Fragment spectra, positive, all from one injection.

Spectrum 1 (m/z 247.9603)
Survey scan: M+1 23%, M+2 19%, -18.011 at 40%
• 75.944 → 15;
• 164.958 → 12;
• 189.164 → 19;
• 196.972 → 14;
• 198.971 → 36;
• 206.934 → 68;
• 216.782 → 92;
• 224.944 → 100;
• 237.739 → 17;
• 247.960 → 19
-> Reads as inorganic or metal-containing ion. Estimated probability 0.80. Observed at 12.8 min. CE 35.

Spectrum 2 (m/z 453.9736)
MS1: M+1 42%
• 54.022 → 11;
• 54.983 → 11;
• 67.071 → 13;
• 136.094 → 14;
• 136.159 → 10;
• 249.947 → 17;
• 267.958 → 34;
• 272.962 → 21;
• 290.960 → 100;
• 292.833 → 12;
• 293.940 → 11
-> Reads as inorganic or metal-containing ion. Estimated probability 0.80. Observed at 12.5 min. CE 35.

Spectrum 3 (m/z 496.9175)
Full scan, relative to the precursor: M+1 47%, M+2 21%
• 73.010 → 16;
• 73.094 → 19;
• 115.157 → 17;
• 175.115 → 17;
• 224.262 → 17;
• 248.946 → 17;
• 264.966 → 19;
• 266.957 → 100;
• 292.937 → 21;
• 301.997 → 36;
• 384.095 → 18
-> Reads as inorganic or metal-containing ion. This scan alone may not settle the call. Estimated probability 0.78. Observed at 12.5 min. CE 35.

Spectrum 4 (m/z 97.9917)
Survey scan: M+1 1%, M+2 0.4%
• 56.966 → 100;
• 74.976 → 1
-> Reads as inorganic or metal-containing ion. This scan alone may not settle the call. Estimated probability 0.78. Observed at 12.6 min. CE 35.

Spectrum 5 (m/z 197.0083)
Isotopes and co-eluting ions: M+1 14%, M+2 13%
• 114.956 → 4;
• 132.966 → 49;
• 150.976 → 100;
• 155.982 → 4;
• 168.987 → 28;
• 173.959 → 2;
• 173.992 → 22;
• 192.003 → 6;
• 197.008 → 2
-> Reads as inorganic or metal-containing ion. Estimated probability 0.80. Observed at 12.5 min. CE 35.

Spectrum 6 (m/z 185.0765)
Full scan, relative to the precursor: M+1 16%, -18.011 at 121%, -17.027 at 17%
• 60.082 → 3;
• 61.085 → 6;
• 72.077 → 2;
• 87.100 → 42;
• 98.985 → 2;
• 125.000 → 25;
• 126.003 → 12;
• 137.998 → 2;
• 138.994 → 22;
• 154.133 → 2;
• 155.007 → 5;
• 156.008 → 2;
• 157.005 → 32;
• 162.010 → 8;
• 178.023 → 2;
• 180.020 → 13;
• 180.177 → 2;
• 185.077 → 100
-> Mass differences fit H3PO4 to 87.100. Composition C5H15NO4P+; not identified further. The selected precursor is its M+1 isotope peak. Observed at 12.6 min. CE 35.

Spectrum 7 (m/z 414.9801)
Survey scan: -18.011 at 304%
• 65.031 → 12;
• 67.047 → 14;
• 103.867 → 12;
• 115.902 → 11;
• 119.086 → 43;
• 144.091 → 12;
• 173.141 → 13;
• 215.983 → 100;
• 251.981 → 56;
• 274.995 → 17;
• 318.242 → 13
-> By mass alone: 119.086 C9H11+. Tentative formulas, best first: C14H13BrClN4O4+ (53% of fragment height). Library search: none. Observed at 12.5 min. CE 35.

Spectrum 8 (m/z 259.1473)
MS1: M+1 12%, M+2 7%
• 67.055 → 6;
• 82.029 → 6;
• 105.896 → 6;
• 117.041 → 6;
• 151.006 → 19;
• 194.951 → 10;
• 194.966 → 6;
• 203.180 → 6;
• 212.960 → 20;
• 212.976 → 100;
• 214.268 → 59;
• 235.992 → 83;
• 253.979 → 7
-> By mass alone: 82.029 C4H4NO+, 67.055 C5H7+. Formula: undetermined. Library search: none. Observed at 12.5 min. CE 35.

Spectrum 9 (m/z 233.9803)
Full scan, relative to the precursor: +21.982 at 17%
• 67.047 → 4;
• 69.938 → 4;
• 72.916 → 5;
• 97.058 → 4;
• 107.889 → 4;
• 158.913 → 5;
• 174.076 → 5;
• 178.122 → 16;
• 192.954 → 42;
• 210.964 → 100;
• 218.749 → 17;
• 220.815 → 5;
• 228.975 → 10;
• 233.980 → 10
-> Reads as inorganic or metal-containing ion. Estimated probability 0.80. Observed at 12.6 min. CE 35.

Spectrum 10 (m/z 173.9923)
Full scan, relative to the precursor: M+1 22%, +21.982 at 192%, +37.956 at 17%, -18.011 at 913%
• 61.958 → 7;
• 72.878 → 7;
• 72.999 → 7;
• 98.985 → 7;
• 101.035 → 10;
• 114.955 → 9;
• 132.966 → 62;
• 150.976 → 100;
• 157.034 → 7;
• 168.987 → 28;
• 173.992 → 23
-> Reads as inorganic or metal-containing ion. Estimated probability 0.80. Observed at 12.7 min. CE 35.

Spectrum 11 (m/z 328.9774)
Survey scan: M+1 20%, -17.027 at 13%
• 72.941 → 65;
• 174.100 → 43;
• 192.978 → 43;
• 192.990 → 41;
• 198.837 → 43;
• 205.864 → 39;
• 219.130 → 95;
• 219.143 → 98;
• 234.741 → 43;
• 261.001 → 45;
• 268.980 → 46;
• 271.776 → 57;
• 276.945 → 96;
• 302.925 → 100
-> Reads as inorganic or metal-containing ion. Estimated probability 0.65. Observed at 12.5 min. CE 35.

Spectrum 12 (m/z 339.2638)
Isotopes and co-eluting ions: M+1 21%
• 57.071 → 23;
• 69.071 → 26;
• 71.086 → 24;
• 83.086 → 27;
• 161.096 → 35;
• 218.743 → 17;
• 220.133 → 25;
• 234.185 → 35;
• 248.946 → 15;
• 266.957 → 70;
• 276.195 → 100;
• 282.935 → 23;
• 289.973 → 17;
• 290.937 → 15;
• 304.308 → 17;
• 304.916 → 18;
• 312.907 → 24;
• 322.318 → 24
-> Assigned ions: 234.185 C15H24NO+, 161.096 C11H13O+, 83.086 C6H11+, 69.071 C5H9+. Ion formula probably C19H35N2O3+. Observed at 12.7 min. CE 35.

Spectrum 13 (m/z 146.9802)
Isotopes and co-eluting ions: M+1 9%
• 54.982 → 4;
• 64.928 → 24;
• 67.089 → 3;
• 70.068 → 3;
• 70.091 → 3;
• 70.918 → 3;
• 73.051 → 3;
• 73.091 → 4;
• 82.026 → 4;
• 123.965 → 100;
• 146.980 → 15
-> Reads as inorganic or metal-containing ion. Estimated probability 0.65. Observed at 12.6 min. CE 35.

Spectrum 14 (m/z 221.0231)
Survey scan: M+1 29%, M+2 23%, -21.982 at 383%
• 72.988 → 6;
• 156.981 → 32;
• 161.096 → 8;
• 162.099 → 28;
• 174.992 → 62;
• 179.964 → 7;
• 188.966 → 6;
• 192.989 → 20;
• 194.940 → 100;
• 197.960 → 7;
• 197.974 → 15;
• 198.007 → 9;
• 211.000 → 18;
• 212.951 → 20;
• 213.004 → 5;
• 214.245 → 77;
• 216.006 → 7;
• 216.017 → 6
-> Reads as inorganic or metal-containing ion. Estimated probability 0.80. Observed at 12.6 min. CE 35.

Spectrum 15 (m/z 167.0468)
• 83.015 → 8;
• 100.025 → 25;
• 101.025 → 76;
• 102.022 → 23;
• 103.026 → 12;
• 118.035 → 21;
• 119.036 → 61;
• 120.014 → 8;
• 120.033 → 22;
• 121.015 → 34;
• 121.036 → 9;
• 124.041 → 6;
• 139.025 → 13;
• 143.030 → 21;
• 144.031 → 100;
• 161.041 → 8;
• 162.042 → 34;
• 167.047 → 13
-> Ion formula probably C5H12O4P+. Another ion of the same compound would help confirm this. Some main peaks are unassigned, so the spectrum may be mixed. The spectrum may be mixed. Observed at 12.6 min. CE 35.

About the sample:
MS platform: Q Exactive
Preparation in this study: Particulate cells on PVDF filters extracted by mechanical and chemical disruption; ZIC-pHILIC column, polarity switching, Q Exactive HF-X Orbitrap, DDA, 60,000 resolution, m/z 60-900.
Sample metadata: latitude and longitude as deposited: 48.15 N, 123.01 W; treatment: unamended control (no labelled homarine); setting: Puget Sound seawater, 8 m depth, summer; material: marine particulate matter on filter; time: 0 hours; method: HILIC positive mode DDA
Study: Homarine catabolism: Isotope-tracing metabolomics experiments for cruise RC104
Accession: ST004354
